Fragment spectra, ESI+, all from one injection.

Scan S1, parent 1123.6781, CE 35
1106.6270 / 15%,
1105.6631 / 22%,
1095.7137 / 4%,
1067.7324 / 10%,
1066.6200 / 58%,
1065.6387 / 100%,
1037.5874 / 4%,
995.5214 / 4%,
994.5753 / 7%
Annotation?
Ion formula probably C60H92N8NaO11+. This scan alone may not settle the call. Retention time: 52.0 min.

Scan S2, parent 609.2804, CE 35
577.2744 / 23%,
449.2271 / 24% "C23H33N2O7+",
448.2054 / 100%,
436.1363 / 16% "C24H22NO7+",
398.2702 / 22% "C25H36NO3+",
397.2767 / 92%,
395.2625 / 22%,
368.2355 / 9% "C27H30N+",
365.1967 / 14% "C20H29O6+",
195.0561 / 20% "C12H7N2O+"
What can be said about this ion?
Tentatively Reserpine, COC(=O)C1C2CC3c4[nH]c5cc(OC)ccc5c4CCN3CC2CC(OC(=O)c2cc(OC)c(OC)c(OC)c2)C1OC (C33H40N2O9, [M+H]+). This scan alone may not settle the call. Retention time: 52.0 min.
Ranked candidates for C33H40N2O9 [M+H]+: 0.53 Reserpine, COC(=O)C1C2CC3c4[nH]c5cc(OC)ccc5c4CCN3CC2CC(OC(=O)c2cc(OC)c(OC)c(OC)c2)C1OC; 0.24 Methoserpidine, COC(=O)C1C2CC3c4[nH]c5ccc(OC)cc5c4CCN3CC2CC(OC(=O)c2cc(OC)c(OC)c(OC)c2)C1OC; 0.23 not listed

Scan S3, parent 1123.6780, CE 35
1106.6372 / 14%,
1105.6798 / 22%,
1095.6493 / 4%,
1067.6041 / 9%,
1066.5991 / 56%,
1065.6213 / 100% "C58H86N6NaO11+ (loss of C2H6N2)",
1037.6033 / 4%,
995.6368 / 4%,
994.6379 / 7%
Best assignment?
Likely formula C60H92N8O11 ([M+Na]+, ion C60H92N8NaO11+). This scan alone may not settle the call. Retention time: 52.0 min.
Ranked candidates for C60H92N8O11 [M+Na]+: 0.29 Aureobasidin A, CCC(C)C1NC(=O)C2CCCN2C(=O)C(Cc2ccccc2)N(C)C(=O)C(Cc2ccccc2)NC(=O)C(C(C)C)N(C)C(=O)C(C(C)CC)OC(=O)C(C(C)(C)O)N(C)C(=O)C(CC(C)C)NC(=O)C(C(C)C)N(C)C1=O; 0.71 not listed

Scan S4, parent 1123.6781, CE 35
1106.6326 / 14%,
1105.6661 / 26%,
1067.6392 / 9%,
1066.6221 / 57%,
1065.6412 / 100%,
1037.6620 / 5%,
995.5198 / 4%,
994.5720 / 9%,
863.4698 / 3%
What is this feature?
Ion formula probably C60H92N8NaO11+. This scan alone may not settle the call. Retention time: 52.1 min.

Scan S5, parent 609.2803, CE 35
577.2840 / 22%,
449.2471 / 21%,
448.2206 / 100%,
436.2649 / 13% "C31H34NO+",
398.2200 / 21%,
397.1781 / 95%,
395.3036 / 21%,
368.1758 / 10%,
365.2822 / 12%,
195.1511 / 17% "C11H19N2O+"
Best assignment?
Tentatively Reserpine, COC(=O)C1C2CC3c4[nH]c5cc(OC)ccc5c4CCN3CC2CC(OC(=O)c2cc(OC)c(OC)c(OC)c2)C1OC (C33H40N2O9, [M+H]+). This scan alone may not settle the call. Retention time: 52.1 min.
Ranked candidates for C33H40N2O9 [M+H]+: 0.51 Reserpine, COC(=O)C1C2CC3c4[nH]c5cc(OC)ccc5c4CCN3CC2CC(OC(=O)c2cc(OC)c(OC)c(OC)c2)C1OC; 0.15 Methoserpidine, COC(=O)C1C2CC3c4[nH]c5ccc(OC)cc5c4CCN3CC2CC(OC(=O)c2cc(OC)c(OC)c(OC)c2)C1OC; 0.34 not listed

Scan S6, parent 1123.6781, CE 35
1106.6570 / 15% "C60H89N7NaO11+ (loss of NH3)",
1105.6582 / 23% "C60H90N8NaO10+ (loss of H2O)",
1095.6057 / 3%,
1067.6027 / 6%,
1066.6223 / 54% "C57H85N7NaO11+ (loss of C3H7N)",
1065.6656 / 100%,
1037.7278 / 5%,
995.5479 / 4%,
994.5684 / 8%,
863.4515 / 3%
What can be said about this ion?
[M+Na]+ of C60H92N8O11; a weak lead is Aureobasidin A, CCC(C)C1NC(=O)C2CCCN2C(=O)C(Cc2ccccc2)N(C)C(=O)C(Cc2ccccc2)NC(=O)C(C(C)C)N(C)C(=O)C(C(C)CC)OC(=O)C(C(C)(C)O)N(C)C(=O)C(CC(C)C)NC(=O)C(C(C)C)N(C)C1=O or something close to it. This scan alone may not settle the call. Retention time: 52.1 min.
Ranked candidates for C60H92N8O11 [M+Na]+: 0.14 Aureobasidin A, CCC(C)C1NC(=O)C2CCCN2C(=O)C(Cc2ccccc2)N(C)C(=O)C(Cc2ccccc2)NC(=O)C(C(C)C)N(C)C(=O)C(C(C)CC)OC(=O)C(C(C)(C)O)N(C)C(=O)C(CC(C)C)NC(=O)C(C(C)C)N(C)C1=O; 0.86 not listed

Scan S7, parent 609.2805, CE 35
577.2455 / 20%,
449.2642 / 23%,
448.2311 / 100%,
436.1432 / 14% "C24H22NO7+",
398.2546 / 24%,
397.2346 / 86%,
395.2754 / 18%,
368.2191 / 10%,
365.2452 / 13%,
195.0799 / 17% "C14H11O+"
Which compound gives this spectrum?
Tentatively Reserpine, COC(=O)C1C2CC3c4[nH]c5cc(OC)ccc5c4CCN3CC2CC(OC(=O)c2cc(OC)c(OC)c(OC)c2)C1OC (C33H40N2O9, [M+H]+). This scan alone may not settle the call. Retention time: 52.1 min.
Ranked candidates for C33H40N2O9 [M+H]+: 0.52 Reserpine, COC(=O)C1C2CC3c4[nH]c5cc(OC)ccc5c4CCN3CC2CC(OC(=O)c2cc(OC)c(OC)c(OC)c2)C1OC; 0.14 Methoserpidine, COC(=O)C1C2CC3c4[nH]c5ccc(OC)cc5c4CCN3CC2CC(OC(=O)c2cc(OC)c(OC)c(OC)c2)C1OC; 0.34 not listed

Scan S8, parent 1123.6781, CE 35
1106.6588 / 15% "C60H89N7NaO11+ (loss of NH3)",
1105.6361 / 23%,
1095.5994 / 3%,
1067.6322 / 7%,
1066.6292 / 56%,
1065.6654 / 100%,
1038.6035 / 3%,
1037.5753 / 3%,
995.5493 / 5%,
994.5299 / 7% "C52H73N7NaO11+"
Which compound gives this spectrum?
[M+Na]+ of C60H92N8O11; a weak lead is Aureobasidin A, CCC(C)C1NC(=O)C2CCCN2C(=O)C(Cc2ccccc2)N(C)C(=O)C(Cc2ccccc2)NC(=O)C(C(C)C)N(C)C(=O)C(C(C)CC)OC(=O)C(C(C)(C)O)N(C)C(=O)C(CC(C)C)NC(=O)C(C(C)C)N(C)C1=O or something close to it. This scan alone may not settle the call. Retention time: 52.1 min.
Ranked candidates for C60H92N8O11 [M+Na]+: 0.68 Aureobasidin A, CCC(C)C1NC(=O)C2CCCN2C(=O)C(Cc2ccccc2)N(C)C(=O)C(Cc2ccccc2)NC(=O)C(C(C)C)N(C)C(=O)C(C(C)CC)OC(=O)C(C(C)(C)O)N(C)C(=O)C(CC(C)C)NC(=O)C(C(C)C)N(C)C1=O; 0.32 not listed

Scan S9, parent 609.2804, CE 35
577.2956 / 19%,
449.3042 / 22% "C30H41O3+",
448.2779 / 100%,
436.1314 / 17%,
398.2295 / 20%,
397.1702 / 96%,
395.2687 / 18% "C25H35N2O2+",
368.1674 / 12%,
365.3197 / 14%,
195.0952 / 15%
Annotation?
Ion formula probably C33H41N2O9+. This scan alone may not settle the call. Retention time: 52.1 min.
Ranked candidates for C33H40N2O9 [M+H]+: 0.40 Reserpine, COC(=O)C1C2CC3c4[nH]c5cc(OC)ccc5c4CCN3CC2CC(OC(=O)c2cc(OC)c(OC)c(OC)c2)C1OC; 0.11 Methoserpidine, COC(=O)C1C2CC3c4[nH]c5ccc(OC)cc5c4CCN3CC2CC(OC(=O)c2cc(OC)c(OC)c(OC)c2)C1OC; 0.49 not listed

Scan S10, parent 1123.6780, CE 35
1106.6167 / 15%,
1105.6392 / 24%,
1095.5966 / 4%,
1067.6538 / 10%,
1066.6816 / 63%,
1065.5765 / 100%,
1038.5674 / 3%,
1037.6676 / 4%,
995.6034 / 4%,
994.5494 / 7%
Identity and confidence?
Ion formula probably C60H92N8NaO11+. This scan alone may not settle the call. Much of the strong signal is not assigned to this ion. Retention time: 52.1 min.

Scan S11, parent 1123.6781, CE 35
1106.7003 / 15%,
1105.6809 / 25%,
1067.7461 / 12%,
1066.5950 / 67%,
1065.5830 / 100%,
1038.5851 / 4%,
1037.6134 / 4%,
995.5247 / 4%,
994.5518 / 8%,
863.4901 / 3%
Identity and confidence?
Ion formula probably C60H92N8NaO11+. This scan alone may not settle the call. Much of the strong signal is not assigned to this ion. Retention time: 52.2 min.

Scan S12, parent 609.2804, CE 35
577.3152 / 21%,
449.3549 / 18%,
448.2631 / 100% "C32H34NO+",
436.1796 / 13% "C25H26NO6+",
398.3784 / 20%,
397.2817 / 87%,
395.2164 / 22% "C20H31N2O6+",
368.2183 / 10%,
365.1721 / 15%,
195.0963 / 17% "C6H15N2O5+"
Best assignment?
Tentatively Reserpine, COC(=O)C1C2CC3c4[nH]c5cc(OC)ccc5c4CCN3CC2CC(OC(=O)c2cc(OC)c(OC)c(OC)c2)C1OC (C33H40N2O9, [M+H]+). This scan alone may not settle the call. Retention time: 52.2 min.
Ranked candidates for C33H40N2O9 [M+H]+: 0.52 Reserpine, COC(=O)C1C2CC3c4[nH]c5cc(OC)ccc5c4CCN3CC2CC(OC(=O)c2cc(OC)c(OC)c(OC)c2)C1OC; 0.13 Methoserpidine, COC(=O)C1C2CC3c4[nH]c5ccc(OC)cc5c4CCN3CC2CC(OC(=O)c2cc(OC)c(OC)c(OC)c2)C1OC; 0.35 not listed

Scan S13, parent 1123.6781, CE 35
1106.7080 / 15%,
1105.6633 / 23% "C60H90N8NaO10+ (loss of H2O)",
1067.6910 / 6%,
1066.6436 / 57% "C59H89N5NaO11+ (loss of CH3N3)",
1065.6782 / 100%,
1038.7056 / 3%,
1037.5974 / 4%,
995.6025 / 4%,
994.5702 / 8%
Best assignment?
[M+Na]+ of C60H92N8O11; a weak lead is Aureobasidin A, CCC(C)C1NC(=O)C2CCCN2C(=O)C(Cc2ccccc2)N(C)C(=O)C(Cc2ccccc2)NC(=O)C(C(C)C)N(C)C(=O)C(C(C)CC)OC(=O)C(C(C)(C)O)N(C)C(=O)C(CC(C)C)NC(=O)C(C(C)C)N(C)C1=O or something close to it. This scan alone may not settle the call. Retention time: 52.2 min.
Ranked candidates for C60H92N8O11 [M+Na]+: 0.68 Aureobasidin A, CCC(C)C1NC(=O)C2CCCN2C(=O)C(Cc2ccccc2)N(C)C(=O)C(Cc2ccccc2)NC(=O)C(C(C)C)N(C)C(=O)C(C(C)CC)OC(=O)C(C(C)(C)O)N(C)C(=O)C(CC(C)C)NC(=O)C(C(C)C)N(C)C1=O; 0.32 not listed

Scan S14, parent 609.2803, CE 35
577.2712 / 22%,
449.3584 / 20%,
448.2730 / 100%,
436.1252 / 14%,
398.3248 / 21%,
397.2988 / 94%,
395.2551 / 22%,
368.2391 / 10% "C27H30N+",
365.2010 / 14% "C26H25N2+",
195.0965 / 16% "C6H15N2O5+"
Which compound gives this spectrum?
Tentatively Reserpine, COC(=O)C1C2CC3c4[nH]c5cc(OC)ccc5c4CCN3CC2CC(OC(=O)c2cc(OC)c(OC)c(OC)c2)C1OC (C33H40N2O9, [M+H]+). This scan alone may not settle the call. Retention time: 52.2 min.
Ranked candidates for C33H40N2O9 [M+H]+: 0.52 Reserpine, COC(=O)C1C2CC3c4[nH]c5cc(OC)ccc5c4CCN3CC2CC(OC(=O)c2cc(OC)c(OC)c(OC)c2)C1OC; 0.13 Methoserpidine, COC(=O)C1C2CC3c4[nH]c5ccc(OC)cc5c4CCN3CC2CC(OC(=O)c2cc(OC)c(OC)c(OC)c2)C1OC; 0.35 not listed

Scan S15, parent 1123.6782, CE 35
1107.5508 / 3%,
1106.6179 / 15%,
1105.6626 / 24% "C60H90N8NaO10+ (loss of H2O)",
1095.5752 / 4%,
1067.6896 / 10%,
1066.6072 / 53%,
1065.6000 / 100% "C56H82N8NaO11+ (loss of C4H10)",
1037.6746 / 4%,
995.5549 / 5%,
994.5612 / 8%
Identity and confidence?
[M+Na]+ of C60H92N8O11; a weak lead is Aureobasidin A, CCC(C)C1NC(=O)C2CCCN2C(=O)C(Cc2ccccc2)N(C)C(=O)C(Cc2ccccc2)NC(=O)C(C(C)C)N(C)C(=O)C(C(C)CC)OC(=O)C(C(C)(C)O)N(C)C(=O)C(CC(C)C)NC(=O)C(C(C)C)N(C)C1=O or something close to it. This scan alone may not settle the call. Retention time: 52.2 min.
Ranked candidates for C60H92N8O11 [M+Na]+: 0.68 Aureobasidin A, CCC(C)C1NC(=O)C2CCCN2C(=O)C(Cc2ccccc2)N(C)C(=O)C(Cc2ccccc2)NC(=O)C(C(C)C)N(C)C(=O)C(C(C)CC)OC(=O)C(C(C)(C)O)N(C)C(=O)C(CC(C)C)NC(=O)C(C(C)C)N(C)C1=O; 0.32 not listed

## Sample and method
Organism listed for the study: Cucurbita maxima
Instrument: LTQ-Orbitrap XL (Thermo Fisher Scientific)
Run details: organism: Cucurbita maxima; treatment: raw; isolate: KDRI2022_SE67_CM0001; tissue: fruit
Data set: LC-MS analysis of boiled squash
